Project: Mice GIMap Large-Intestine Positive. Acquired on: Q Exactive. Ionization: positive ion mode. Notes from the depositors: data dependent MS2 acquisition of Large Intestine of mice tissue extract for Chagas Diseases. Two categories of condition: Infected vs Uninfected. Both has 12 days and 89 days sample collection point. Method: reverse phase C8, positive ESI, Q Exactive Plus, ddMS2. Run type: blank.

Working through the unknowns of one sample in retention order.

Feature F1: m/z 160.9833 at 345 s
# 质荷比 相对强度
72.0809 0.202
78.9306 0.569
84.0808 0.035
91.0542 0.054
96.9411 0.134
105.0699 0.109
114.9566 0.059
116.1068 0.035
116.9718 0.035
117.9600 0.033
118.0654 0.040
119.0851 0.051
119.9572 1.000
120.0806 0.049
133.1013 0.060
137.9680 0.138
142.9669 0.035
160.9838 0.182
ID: Reads as inorganic or metal-containing ion. This scan alone may not settle the call. Estimated probability 0.78.

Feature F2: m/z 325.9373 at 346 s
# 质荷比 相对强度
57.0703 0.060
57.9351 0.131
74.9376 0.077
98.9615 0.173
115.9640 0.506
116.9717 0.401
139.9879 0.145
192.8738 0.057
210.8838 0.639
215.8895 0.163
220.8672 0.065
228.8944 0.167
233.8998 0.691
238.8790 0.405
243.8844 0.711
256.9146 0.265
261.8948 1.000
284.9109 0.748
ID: Reads as inorganic or metal-containing ion. Estimated probability 0.80.

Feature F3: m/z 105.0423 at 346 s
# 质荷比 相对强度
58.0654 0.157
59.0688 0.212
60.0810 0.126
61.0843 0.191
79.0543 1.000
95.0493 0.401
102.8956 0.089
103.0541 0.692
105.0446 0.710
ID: The ion is C4H6N2Na+. Another ion of the same compound would help confirm this.
